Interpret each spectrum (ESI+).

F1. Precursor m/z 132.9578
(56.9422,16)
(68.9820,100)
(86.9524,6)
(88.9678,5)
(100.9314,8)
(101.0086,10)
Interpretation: Likely inorganic or metal-containing ion. tR 744 s.

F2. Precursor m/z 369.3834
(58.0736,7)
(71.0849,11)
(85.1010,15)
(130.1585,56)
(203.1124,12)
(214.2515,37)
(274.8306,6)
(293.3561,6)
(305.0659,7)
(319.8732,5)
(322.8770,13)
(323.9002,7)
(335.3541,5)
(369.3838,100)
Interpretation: Candidate ion formulas, none certain: C23H49N2O+, score 0.15. tR 747 s.

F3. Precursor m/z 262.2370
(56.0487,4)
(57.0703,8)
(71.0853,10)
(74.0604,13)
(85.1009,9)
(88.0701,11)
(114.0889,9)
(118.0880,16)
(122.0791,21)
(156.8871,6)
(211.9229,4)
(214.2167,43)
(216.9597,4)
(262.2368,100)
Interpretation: Ion formula probably C14H32NO3+. tR 749 s.
Annotated peaks: 56.0487 = C3H6N+; 57.0703 = C4H9+; 71.0853 = C5H11+; 74.0604 = C3H8NO+; 85.1009 = C6H13+; 214.2167 = C13H28NO+; 262.2368 = precursor

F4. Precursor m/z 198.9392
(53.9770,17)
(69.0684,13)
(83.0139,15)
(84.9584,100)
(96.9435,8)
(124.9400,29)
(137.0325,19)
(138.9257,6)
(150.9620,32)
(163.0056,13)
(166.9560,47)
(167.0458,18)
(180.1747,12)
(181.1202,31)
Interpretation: Unknown. tR 771 s.

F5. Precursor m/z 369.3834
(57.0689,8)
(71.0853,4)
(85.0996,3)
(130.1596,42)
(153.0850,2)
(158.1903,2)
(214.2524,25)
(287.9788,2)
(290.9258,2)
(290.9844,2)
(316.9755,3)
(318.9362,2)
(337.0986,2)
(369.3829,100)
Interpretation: Tentatively 1-octyl-3-tetradecylurea, CCCCCCCCCCCCCCNC(=O)NCCCCCCCC or a related isomer (C23H48N2O, [M+H]+). Likely class: Organic carbonic acids and derivatives. tR 778 s.
Ranked candidates for C23H48N2O [M+H]+: 0.33 1-octyl-3-tetradecylurea, CCCCCCCCCCCCCCNC(=O)NCCCCCCCC; 0.67 not listed
Annotated peaks: 57.0689 = C4H9+; 71.0853 = C5H11+; 85.0996 = C6H13+; 130.1596 = C8H20N+; 158.1903 = C10H24N+; 214.2524 = C14H32N+; 369.3829 = precursor

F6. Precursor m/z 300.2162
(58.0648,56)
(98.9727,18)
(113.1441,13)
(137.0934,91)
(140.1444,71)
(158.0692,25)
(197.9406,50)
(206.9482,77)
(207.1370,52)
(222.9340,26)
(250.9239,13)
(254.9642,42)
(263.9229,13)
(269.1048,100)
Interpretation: No annotation. tR 781 s.

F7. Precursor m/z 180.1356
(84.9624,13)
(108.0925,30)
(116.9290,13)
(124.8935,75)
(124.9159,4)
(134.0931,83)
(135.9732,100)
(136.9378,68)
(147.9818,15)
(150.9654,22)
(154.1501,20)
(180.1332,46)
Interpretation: Ion formula C9H19NNaO+; adduct and structure open. Another ion of the same compound would help confirm this. Much of the strong signal is not assigned to this ion. tR 781 s.

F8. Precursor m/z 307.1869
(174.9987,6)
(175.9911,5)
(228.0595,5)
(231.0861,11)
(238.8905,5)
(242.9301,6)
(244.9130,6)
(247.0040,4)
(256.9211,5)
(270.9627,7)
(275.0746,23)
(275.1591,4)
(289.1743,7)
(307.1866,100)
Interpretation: Neutral losses: H2O to 289.1743, CH4O to 275.1591. tR 785 s.

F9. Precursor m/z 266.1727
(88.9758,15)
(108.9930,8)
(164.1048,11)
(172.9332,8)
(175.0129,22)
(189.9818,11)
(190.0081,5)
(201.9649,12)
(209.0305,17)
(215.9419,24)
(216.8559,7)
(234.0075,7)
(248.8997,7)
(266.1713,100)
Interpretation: Ion formula C13H25NNaO3+; adduct and structure open. Another ion of the same compound would help confirm this. tR 790 s.

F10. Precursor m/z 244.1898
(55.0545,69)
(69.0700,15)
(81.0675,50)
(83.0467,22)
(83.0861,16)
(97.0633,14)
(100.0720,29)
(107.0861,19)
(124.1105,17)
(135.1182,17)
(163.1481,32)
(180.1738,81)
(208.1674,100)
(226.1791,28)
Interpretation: Ion formula probably C13H26NO3+. tR 792 s.
Annotated peaks: 55.0545 = C4H7+; 69.0700 = C5H9+; 83.0861 = C6H11+; 97.0633 = C6H9O+; 107.0861 = C8H11+; 124.1105 = C8H14N+; 135.1182 = C10H15+; 163.1481 = C12H19+; 180.1738 = C12H22N+; 226.1791 = C13H24NO2+

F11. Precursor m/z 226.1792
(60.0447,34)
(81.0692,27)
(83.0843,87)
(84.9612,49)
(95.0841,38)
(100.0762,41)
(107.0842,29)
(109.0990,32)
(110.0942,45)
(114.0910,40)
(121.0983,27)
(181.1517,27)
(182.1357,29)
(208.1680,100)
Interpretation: Ion formula C13H24NO2+; adduct and structure open. This scan alone may not settle the call. tR 792 s.
Annotated peaks: 60.0447 = C2H6NO+; 81.0692 = C6H9+; 83.0843 = C6H11+; 95.0841 = C7H11+; 100.0762 = C5H10NO+; 107.0842 = C8H11+; 114.0910 = C6H12NO+; 208.1680 = C13H22NO+

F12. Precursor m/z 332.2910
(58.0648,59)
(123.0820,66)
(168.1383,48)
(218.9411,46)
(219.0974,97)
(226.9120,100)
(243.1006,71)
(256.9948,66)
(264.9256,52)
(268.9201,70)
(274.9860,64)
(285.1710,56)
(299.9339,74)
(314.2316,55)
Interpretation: Ion formula probably C20H39NNaO+. Another ion of the same compound would help confirm this. Much of the strong signal is not assigned to this ion. tR 793 s.

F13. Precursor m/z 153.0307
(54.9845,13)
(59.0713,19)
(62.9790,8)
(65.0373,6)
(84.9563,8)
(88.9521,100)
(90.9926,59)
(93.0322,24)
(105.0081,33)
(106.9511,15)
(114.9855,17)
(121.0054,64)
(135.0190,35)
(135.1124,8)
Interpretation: Likely inorganic or metal-containing ion. This scan alone may not settle the call. tR 795 s.

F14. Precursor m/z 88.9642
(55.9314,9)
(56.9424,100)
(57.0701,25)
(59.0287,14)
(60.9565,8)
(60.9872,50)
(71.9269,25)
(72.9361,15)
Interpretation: Likely inorganic or metal-containing ion. tR 796 s.

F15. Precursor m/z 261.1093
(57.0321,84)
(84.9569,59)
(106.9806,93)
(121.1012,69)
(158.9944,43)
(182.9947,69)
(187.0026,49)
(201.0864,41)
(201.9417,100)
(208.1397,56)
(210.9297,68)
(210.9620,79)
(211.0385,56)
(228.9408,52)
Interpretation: Neutral losses: C2H4O2 to 201.0864. tR 796 s.

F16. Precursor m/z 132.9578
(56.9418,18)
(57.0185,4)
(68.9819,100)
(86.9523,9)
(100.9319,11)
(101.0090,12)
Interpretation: Likely inorganic or metal-containing ion. tR 805 s.

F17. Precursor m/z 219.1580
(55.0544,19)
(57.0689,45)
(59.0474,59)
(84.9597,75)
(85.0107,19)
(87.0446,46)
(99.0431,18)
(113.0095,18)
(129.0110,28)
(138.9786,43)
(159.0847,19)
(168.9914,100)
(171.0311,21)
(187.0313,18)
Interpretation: Unknown. tR 810 s.

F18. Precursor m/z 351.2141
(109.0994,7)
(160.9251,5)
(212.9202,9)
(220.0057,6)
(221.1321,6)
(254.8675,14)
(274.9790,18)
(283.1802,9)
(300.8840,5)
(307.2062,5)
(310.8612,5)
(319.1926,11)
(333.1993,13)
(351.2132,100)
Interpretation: Ion formula probably C18H32NaO5+. Another ion of the same compound would help confirm this. tR 814 s.

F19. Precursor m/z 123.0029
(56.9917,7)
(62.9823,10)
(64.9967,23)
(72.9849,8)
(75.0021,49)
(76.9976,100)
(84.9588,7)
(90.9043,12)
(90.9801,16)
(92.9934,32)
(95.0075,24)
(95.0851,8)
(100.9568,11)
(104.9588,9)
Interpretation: Likely inorganic or metal-containing ion. This scan alone may not settle the call. tR 820 s.

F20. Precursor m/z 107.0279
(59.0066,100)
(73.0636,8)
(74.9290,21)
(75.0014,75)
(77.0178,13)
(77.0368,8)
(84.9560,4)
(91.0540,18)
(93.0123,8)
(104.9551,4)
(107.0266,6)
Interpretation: Neutral losses: CH2O to 77.0178, CH4O to 75.0014. tR 822 s.

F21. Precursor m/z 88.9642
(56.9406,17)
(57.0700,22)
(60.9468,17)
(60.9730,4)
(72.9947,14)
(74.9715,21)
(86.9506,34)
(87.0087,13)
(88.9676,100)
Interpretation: Likely inorganic or metal-containing ion. This scan alone may not settle the call. tR 827 s.

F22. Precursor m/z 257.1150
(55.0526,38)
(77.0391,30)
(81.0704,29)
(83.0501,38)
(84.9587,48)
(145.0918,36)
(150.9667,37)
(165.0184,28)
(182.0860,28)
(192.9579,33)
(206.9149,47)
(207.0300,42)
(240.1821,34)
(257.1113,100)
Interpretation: Unassigned. tR 827 s.

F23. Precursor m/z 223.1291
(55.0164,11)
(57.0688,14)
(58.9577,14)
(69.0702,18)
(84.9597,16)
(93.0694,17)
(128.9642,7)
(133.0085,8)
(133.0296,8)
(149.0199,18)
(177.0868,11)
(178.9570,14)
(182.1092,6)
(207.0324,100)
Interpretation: Neutral losses: C2H6O to 177.0868. tR 828 s.

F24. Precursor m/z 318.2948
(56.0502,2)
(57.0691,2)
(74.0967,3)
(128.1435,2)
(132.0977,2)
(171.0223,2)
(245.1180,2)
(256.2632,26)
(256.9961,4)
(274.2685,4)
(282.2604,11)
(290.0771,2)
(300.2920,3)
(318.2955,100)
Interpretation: Unassigned. tR 828 s.

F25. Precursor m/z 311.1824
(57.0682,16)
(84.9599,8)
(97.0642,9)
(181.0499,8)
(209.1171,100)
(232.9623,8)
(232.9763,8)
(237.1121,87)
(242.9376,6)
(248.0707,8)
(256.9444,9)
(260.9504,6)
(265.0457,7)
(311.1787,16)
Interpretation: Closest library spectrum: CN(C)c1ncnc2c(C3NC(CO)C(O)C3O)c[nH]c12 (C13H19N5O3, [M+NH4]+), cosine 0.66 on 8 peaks; too weak to name it. tR 831 s.

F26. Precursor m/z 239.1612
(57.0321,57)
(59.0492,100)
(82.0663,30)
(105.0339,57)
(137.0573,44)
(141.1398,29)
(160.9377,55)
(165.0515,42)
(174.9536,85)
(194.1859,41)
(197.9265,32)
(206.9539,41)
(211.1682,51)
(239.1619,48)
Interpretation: Unknown. tR 831 s.

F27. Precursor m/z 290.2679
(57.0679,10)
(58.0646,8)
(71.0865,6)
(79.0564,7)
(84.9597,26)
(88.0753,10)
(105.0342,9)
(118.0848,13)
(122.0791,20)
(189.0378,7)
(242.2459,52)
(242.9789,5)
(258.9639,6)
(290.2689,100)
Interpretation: Likely formula C16H35NO3 ([M+H]+, ion C16H36NO3+). Likely class: Organonitrogen compounds. This scan alone may not settle the call. tR 833 s.
Ranked candidates for C16H35NO3 [M+H]+: 0.44 N,N-bis(2-hydroxyethyl)dodecan-1-amine oxide, CCCCCCCCCCCC[N+]([O-])(CCO)CCO; 0.56 not listed
Annotated peaks: 58.0646 = C3H8N+; 71.0865 = C5H11+; 88.0753 = C4H10NO+; 118.0848 = C5H12NO2+; 242.2459 = C15H32NO+; 290.2689 = precursor

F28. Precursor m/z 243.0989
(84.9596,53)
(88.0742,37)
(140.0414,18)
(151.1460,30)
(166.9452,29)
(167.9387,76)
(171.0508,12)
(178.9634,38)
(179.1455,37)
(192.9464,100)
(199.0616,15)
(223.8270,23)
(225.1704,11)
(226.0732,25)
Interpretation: Ion formula probably C13H16NaO3+. Another ion of the same compound would help confirm this. Much of the strong signal is not assigned to this ion. tR 833 s.

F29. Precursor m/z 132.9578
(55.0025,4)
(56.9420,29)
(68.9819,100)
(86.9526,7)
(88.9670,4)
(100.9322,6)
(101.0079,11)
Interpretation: Likely inorganic or metal-containing ion. tR 836 s.

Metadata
Acquired on: 6545 Q-TOF LC/MS
Run type: blank
Title: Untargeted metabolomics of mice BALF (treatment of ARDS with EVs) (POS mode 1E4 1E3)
